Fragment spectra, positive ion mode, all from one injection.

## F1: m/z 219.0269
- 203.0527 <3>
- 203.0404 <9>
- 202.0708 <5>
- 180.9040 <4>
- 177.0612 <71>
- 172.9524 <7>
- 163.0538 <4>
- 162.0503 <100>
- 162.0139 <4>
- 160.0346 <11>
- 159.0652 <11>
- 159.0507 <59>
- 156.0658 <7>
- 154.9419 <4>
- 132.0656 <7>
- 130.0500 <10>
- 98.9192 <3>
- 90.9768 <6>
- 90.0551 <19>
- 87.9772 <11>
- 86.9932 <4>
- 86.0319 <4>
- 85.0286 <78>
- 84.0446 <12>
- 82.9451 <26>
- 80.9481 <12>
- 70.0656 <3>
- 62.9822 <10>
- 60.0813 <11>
Small ions: 130.0500 C5H8NO3+, 90.0551 C3H8NO2+, 85.0286 C4H5O2+, 84.0446 C4H6NO+. Possible markers: 85.0286 (the acylcarnitine marker). It comes off at 0.3 min.

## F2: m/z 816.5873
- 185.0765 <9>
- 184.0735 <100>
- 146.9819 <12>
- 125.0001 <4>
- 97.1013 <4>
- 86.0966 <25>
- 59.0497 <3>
Ion formula probably C46H84NNaO7P+. Likely class: Glycerophospholipids. It comes off at 7.3 min.
Peak assignments: 146.9819: C2H5NaO4P+; 86.0966: C5H12N+

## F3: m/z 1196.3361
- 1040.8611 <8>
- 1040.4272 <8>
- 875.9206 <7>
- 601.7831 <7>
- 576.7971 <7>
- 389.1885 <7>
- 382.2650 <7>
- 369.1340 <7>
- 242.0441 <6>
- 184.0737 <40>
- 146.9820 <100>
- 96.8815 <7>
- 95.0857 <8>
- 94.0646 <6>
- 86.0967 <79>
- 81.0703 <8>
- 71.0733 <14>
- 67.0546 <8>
Small ions: 95.0857 C7H11+, 86.0967 C5H12N+, 81.0703 C6H9+, 67.0546 C5H7+. It comes off at 7.2 min.

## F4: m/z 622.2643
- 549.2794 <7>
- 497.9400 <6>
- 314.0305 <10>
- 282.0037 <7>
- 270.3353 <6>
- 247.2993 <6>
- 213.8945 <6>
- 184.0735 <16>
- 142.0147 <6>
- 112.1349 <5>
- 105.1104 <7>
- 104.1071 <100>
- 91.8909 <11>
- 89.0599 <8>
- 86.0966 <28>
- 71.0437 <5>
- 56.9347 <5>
Small ions: 104.1071 C5H14NO+, 89.0599 C4H9O2+, 86.0966 C5H12N+. Possible markers: 104.1071 (choline). It comes off at 4.8 min.

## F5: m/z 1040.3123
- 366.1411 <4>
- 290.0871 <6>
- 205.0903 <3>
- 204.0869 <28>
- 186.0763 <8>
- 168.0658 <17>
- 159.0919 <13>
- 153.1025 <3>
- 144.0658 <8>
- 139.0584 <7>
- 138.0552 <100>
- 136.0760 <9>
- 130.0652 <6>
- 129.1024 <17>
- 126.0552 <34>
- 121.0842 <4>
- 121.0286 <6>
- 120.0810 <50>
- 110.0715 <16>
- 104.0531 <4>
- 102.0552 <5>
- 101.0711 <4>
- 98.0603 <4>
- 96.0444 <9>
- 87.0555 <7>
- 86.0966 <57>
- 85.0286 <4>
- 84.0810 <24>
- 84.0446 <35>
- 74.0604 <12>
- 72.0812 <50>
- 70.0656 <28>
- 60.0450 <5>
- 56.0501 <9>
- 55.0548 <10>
Small ions: 168.0658 C8H10NO3+, 159.0919 C10H11N2+, 144.0658 C6H10NO3+, 138.0552 C7H8NO2+, 136.0760 C8H10NO+, 130.0652 C9H8N+, 129.1024 C6H13N2O+, 126.0552 C6H8NO2+, 120.0810 C8H10N+, 110.0715 C5H8N3+, 96.0444 C5H6NO+, 87.0555 C3H7N2O+, 86.0966 C5H12N+, 84.0810 C5H10N+, 84.0446 C4H6NO+, 74.0604 C3H8NO+, 72.0812 C4H10N+, 70.0656 C4H8N+, 56.0501 C3H6N+, 55.0548 C4H7+. Possible markers: 120.0810 (phenylalanine immonium), 110.0715 (histidine immonium), 86.0966 (leucine or isoleucine immonium). It comes off at 4.1 min.

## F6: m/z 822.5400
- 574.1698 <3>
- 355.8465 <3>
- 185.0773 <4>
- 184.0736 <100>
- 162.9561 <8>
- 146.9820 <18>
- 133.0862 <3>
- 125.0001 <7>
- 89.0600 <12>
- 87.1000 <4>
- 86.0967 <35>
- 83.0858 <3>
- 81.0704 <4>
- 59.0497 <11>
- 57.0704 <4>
Small ions: 89.0600 C4H9O2+, 86.0967 C5H12N+, 59.0497 C3H7O+. It comes off at 6.5 min.

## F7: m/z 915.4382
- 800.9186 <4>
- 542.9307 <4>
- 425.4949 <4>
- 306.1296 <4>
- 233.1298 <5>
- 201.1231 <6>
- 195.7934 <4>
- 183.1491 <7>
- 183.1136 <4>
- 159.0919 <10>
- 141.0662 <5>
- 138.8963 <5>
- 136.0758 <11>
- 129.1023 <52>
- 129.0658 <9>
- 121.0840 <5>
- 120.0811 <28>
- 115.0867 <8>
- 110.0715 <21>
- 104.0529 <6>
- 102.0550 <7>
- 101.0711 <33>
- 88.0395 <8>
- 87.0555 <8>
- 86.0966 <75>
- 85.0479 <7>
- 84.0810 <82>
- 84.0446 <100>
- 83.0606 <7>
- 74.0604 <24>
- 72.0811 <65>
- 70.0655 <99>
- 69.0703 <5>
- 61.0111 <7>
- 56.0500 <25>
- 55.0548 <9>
Small ions: 159.0919 C10H11N2+, 136.0758 C8H10NO+, 129.1023 C6H13N2O+, 129.0658 C5H9N2O2+, 120.0811 C8H10N+, 115.0867 C5H11N2O+, 110.0715 C5H8N3+, 102.0550 C4H8NO2+, 101.0711 C4H9N2O+, 88.0395 C3H6NO2+, 87.0555 C3H7N2O+, 86.0966 C5H12N+, 84.0810 C5H10N+, 84.0446 C4H6NO+, 83.0606 C4H7N2+, 74.0604 C3H8NO+, 72.0811 C4H10N+, 70.0655 C4H8N+, 69.0703 C5H9+, 56.0500 C3H6N+, 55.0548 C4H7+. Possible markers: 120.0811 (phenylalanine immonium), 110.0715 (histidine immonium), 86.0966 (leucine or isoleucine immonium). It comes off at 4.4 min.

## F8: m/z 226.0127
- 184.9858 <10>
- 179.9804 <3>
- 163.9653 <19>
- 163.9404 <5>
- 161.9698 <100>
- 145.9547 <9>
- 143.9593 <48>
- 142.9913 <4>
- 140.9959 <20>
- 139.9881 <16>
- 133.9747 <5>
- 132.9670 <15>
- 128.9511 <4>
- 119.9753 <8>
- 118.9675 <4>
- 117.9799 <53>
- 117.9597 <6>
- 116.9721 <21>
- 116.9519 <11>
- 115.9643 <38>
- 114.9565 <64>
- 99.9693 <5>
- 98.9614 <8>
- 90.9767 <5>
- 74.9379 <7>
Reads as inorganic or metal-containing ion. It comes off at 5.4 min.

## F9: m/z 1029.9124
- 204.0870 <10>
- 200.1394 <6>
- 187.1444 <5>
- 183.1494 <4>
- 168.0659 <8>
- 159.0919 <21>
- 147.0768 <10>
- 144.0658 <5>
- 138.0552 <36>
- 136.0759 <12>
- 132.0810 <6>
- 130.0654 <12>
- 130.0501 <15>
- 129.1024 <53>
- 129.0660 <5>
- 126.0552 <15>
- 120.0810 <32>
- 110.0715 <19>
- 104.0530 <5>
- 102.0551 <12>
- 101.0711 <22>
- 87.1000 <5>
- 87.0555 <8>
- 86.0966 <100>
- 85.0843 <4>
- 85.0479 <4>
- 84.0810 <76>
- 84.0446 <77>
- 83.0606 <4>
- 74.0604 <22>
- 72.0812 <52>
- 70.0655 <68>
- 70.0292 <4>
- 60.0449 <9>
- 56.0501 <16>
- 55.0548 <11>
Small ions: 168.0659 C8H10NO3+, 159.0919 C10H11N2+, 147.0768 C5H11N2O3+, 144.0658 C6H10NO3+, 138.0552 C7H8NO2+, 136.0759 C8H10NO+, 132.0810 C9H10N+, 130.0654 C9H8N+, 130.0501 C5H8NO3+, 129.1024 C6H13N2O+, 126.0552 C6H8NO2+, 120.0810 C8H10N+, 110.0715 C5H8N3+, 102.0551 C4H8NO2+, 101.0711 C4H9N2O+, 87.0555 C3H7N2O+, 86.0966 C5H12N+, 84.0810 C5H10N+, 84.0446 C4H6NO+, 74.0604 C3H8NO+, 72.0812 C4H10N+, 70.0655 C4H8N+, 60.0449 C2H6NO+, 56.0501 C3H6N+, 55.0548 C4H7+. Possible markers: 159.0919 (tryptophan immonium), 120.0810 (phenylalanine immonium), 110.0715 (histidine immonium). It comes off at 4.1 min.

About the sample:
Organism or sample type: Mus musculus
Mass spectrometer: Q Exactive
Preparation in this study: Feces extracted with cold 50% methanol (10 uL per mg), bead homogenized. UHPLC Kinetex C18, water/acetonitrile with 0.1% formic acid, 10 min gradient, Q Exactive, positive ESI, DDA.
Material: serum
Method: C18 positive mode DDA Q Exactive
Data set: Maternal Infant Mouse Antibiotics
Tags: antibiotics, milk
